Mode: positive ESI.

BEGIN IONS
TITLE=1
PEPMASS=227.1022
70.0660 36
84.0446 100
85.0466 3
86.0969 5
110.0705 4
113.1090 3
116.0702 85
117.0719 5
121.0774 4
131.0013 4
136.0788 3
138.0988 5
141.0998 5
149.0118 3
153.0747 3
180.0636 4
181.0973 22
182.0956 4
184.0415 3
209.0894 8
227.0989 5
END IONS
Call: Composition C10H15N2O4+; not identified further. Class: Carboxylic acids and derivatives. This scan alone may not settle the call. Retention time: 0.6 min.
Fragment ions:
181.0973: C9H13N2O2+
116.0702: C5H10NO2+
86.0969: C5H12N+
84.0446: C4H6NO+

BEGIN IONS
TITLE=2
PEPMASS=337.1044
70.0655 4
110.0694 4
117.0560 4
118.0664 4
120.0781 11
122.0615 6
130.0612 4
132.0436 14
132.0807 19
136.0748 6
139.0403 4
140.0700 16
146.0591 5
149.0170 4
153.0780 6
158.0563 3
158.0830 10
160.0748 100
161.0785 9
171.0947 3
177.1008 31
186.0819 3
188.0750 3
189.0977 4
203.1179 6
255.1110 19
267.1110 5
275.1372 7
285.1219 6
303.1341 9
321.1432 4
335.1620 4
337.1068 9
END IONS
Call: Composition C18H18NaO5+; not identified further. This ion alone may not settle the call. Much of the strong signal is not assigned to this ion. Retention time: 0.7 min.

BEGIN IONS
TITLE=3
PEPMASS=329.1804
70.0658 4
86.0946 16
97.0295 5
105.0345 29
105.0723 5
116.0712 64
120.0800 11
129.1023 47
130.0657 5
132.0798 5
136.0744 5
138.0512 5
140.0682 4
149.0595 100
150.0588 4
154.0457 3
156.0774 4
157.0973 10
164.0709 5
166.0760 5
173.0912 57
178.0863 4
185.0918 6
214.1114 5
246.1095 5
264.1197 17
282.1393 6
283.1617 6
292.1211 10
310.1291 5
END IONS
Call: Best ion formula, uncertain: C14H25N4O5+. The call may need more than this one scan. Retention time: 0.7 min.
Fragment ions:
185.0918: C8H13N2O3+
178.0863: C10H12NO2+
173.0912: C7H13N2O3+
164.0709: C9H10NO2+
157.0973: C7H13N2O2+
149.0595: C9H9O2+
132.0798: C9H10N+
130.0657: C9H8N+
129.1023: C6H13N2O+
120.0800: C8H10N+
116.0712: C5H10NO2+
Possible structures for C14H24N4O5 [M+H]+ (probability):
Val-Asn-Pro, CC(C)C(N)C(=O)NC(CC(N)=O)C(=O)N1CCCC1C(=O)O (0.19)
something else (0.81)

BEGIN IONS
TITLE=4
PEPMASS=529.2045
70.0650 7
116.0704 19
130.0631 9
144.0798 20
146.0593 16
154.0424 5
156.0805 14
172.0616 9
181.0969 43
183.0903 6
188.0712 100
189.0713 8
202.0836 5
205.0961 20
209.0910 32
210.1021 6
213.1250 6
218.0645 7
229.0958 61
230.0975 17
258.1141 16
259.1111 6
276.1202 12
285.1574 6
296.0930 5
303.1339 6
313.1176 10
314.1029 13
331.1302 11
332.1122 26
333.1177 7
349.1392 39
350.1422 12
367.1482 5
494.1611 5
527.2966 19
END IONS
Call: Likely formula C23H32N2O12 ([M+H]+, ion C23H33N2O12+). Retention time: 0.9 min.
Fragment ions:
367.1482: C17H23N2O7+
349.1392: C17H21N2O6+
332.1122: C17H18NO6+
303.1339: C16H19N2O4+
259.1111: C19H15O+
258.1141: C18H14N2+•
229.0958: C13H13N2O2+
218.0645: C8H12NO6+
209.0910: C10H13N2O3+
205.0961: C11H13N2O2+
183.0903: C12H11N2+
181.0969: C9H13N2O2+
156.0805: C11H10N+
146.0593: C9H8NO+
144.0798: C10H10N+
116.0704: C5H10NO2+
70.0650: C4H8N+

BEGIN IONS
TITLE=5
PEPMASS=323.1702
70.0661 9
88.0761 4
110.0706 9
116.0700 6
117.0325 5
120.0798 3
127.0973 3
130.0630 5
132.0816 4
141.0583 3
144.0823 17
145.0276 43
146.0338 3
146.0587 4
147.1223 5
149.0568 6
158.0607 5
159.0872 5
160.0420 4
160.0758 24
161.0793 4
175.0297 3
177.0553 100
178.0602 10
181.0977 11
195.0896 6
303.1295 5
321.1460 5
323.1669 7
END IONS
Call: Low-mass fragments fit 116.0700 C5H10NO2+, 110.0706 C5H8N3+. Retention time: 0.9 min.

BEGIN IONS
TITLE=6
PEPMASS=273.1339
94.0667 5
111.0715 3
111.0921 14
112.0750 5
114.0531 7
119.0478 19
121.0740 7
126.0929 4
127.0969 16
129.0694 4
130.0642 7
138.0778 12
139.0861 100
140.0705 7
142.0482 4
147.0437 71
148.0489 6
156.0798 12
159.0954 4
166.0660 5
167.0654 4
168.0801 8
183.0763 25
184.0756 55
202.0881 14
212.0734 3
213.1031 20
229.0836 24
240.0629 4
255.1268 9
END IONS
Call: Formula candidates: C14H17N4O2+ (score 0.70, explains 72%). Top candidate: [M+H]+ of C14H16N4O2. Under C14H17N4O2+: assigned ions: 184.0756 C12H10NO+, 168.0801 C12H10N+, 156.0798 C11H10N+, 147.0437 C9H7O2+, 140.0705 C7H10NO2+, 139.0861 C7H11N2O+, 130.0642 C9H8N+, 129.0694 C10H9+, 127.0969 C5H11N4+, 112.0750 C6H10NO+, 111.0921 C6H11N2+. Retention time: 1.6 min.

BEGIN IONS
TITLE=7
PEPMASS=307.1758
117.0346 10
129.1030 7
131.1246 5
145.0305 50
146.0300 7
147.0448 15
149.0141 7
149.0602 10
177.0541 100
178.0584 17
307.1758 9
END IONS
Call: Tentatively Feruloyl agmatine, COc1cc(C=CC(=O)NCCCCNC(=N)N)ccc1O or a related isomer (C15H22N4O3, [M+H]+). The call may need more than this one scan. Retention time: 2.1 min.
Fragment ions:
307.1758: C15H23N4O3+ (precursor)
177.0541: C10H9O3+
149.0602: C9H9O2+
Possible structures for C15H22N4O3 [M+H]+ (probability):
Feruloyl agmatine, COc1cc(C=CC(=O)NCCCCNC(=N)N)ccc1O (0.42)
COc1cc(C=CC(=O)NC(N)=NCCCCN)ccc1O (0.04)
something else (0.54)

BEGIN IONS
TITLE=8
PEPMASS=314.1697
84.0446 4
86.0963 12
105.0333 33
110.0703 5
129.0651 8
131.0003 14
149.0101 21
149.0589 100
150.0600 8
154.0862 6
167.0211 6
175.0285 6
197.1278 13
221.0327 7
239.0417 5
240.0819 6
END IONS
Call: Low-mass fragments fit 154.0862 C8H12NO2+, 129.0651 C5H9N2O2+, 110.0703 C5H8N3+, 86.0963 C5H12N+. Retention time: 2.3 min.

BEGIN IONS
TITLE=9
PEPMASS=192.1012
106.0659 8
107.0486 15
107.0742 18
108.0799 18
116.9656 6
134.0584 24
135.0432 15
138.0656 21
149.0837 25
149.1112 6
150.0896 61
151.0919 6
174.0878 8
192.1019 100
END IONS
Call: Precursor loses C2H2O to 150.0896. Low-mass fragments fit 138.0656 C6H8N3O+, 108.0799 C7H10N+. Retention time: 2.7 min.

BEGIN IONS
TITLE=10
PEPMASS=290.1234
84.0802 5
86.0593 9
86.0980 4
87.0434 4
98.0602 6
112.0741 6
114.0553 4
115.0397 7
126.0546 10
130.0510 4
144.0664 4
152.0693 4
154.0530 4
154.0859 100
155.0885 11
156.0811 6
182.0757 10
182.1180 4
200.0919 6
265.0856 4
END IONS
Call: Likely formula C12H19NO7 ([M+H]+, ion C12H20NO7+). Retention time: 2.8 min.
Fragment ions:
200.0919: C9H14NO4+
156.0811: C11H10N+
154.0859: C8H12NO2+
126.0546: C6H8NO2+
98.0602: C5H8NO+
86.0593: C4H8NO+
84.0802: C5H10N+

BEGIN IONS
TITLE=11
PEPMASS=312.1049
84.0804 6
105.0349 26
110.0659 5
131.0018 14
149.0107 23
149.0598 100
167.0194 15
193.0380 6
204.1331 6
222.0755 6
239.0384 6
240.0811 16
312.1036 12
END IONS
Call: Likely formula C12H19NO7 ([M+Na]+, ion C12H19NNaO7+). This ion alone may not settle the call. Retention time: 2.9 min.
Fragment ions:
312.1036: C12H19NNaO7+ (precursor)
222.0755: C11H12NO4+
149.0598: C9H9O2+
84.0804: C5H10N+

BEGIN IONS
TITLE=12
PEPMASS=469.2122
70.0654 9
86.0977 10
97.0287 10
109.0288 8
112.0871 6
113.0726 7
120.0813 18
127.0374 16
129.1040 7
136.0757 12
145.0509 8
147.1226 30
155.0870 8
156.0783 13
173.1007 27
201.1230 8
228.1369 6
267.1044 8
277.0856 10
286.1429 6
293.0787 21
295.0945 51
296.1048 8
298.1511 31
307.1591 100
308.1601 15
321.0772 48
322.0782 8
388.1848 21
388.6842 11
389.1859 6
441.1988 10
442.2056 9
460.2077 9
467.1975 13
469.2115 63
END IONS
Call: Precursor loses C6H10O5 to 307.1591. Low-mass fragments fit 136.0757 C8H10NO+, 109.0288 C6H5O2+, 97.0287 C5H5O2+, 70.0654 C4H8N+. Retention time: 2.9 min.

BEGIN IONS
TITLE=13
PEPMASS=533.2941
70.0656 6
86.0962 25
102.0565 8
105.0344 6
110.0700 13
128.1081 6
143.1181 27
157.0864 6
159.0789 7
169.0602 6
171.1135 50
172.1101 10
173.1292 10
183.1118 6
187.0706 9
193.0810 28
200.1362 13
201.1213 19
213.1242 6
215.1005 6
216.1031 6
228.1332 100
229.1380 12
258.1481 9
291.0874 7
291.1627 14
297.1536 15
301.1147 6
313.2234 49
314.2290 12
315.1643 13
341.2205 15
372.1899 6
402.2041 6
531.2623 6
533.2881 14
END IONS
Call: Low-mass fragments fit 169.0602 C7H9N2O3+, 143.1181 C7H15N2O+, 86.0962 C5H12N+, 70.0656 C4H8N+. Retention time: 3.0 min.

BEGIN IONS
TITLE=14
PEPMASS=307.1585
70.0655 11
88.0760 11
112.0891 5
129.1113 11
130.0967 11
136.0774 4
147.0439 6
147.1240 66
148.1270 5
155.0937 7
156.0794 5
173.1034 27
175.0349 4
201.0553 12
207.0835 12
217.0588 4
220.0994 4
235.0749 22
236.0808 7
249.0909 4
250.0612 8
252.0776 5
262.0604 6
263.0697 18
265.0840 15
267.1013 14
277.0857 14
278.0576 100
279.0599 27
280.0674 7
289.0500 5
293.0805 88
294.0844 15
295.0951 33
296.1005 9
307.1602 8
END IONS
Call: Reads as metal adduct ion. Retention time: 3.0 min.

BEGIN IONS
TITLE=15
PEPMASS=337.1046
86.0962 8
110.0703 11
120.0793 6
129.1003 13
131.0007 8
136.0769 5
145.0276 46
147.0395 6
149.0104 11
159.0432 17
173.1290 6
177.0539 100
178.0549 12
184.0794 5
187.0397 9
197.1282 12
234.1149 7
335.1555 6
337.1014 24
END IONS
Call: Low-mass fragments fit 110.0703 C5H8N3+, 86.0962 C5H12N+. Retention time: 3.0 min.

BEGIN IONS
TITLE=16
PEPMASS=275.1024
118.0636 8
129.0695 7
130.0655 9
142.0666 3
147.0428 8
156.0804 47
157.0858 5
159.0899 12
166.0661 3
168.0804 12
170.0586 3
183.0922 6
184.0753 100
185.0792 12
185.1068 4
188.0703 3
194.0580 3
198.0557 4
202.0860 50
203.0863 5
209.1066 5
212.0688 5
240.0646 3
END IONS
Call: Formula candidates: C14H15N2O4+ (score 0.89, explains 60%). Top candidate: [M+H]+ of C14H14N2O4. Under C14H15N2O4+: main product ions: 202.0860 C12H12NO2+, 184.0753 C12H10NO+, 168.0804 C12H10N+, 156.0804 C11H10N+, 147.0428 C9H7O2+, 130.0655 C9H8N+, 129.0695 C10H9+. Retention time: 3.0 min.

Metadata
Source given for the study: food fermentation metagenome
Instrument: maXis
Preparation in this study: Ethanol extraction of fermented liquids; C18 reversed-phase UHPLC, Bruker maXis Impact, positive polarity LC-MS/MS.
Setting: beverage
Extract: ethanol
Food ontology: beer
Method: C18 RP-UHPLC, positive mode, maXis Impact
Material: Beer
Dataset: GFOP - Food - Plate3 fermentedLQ
Accession: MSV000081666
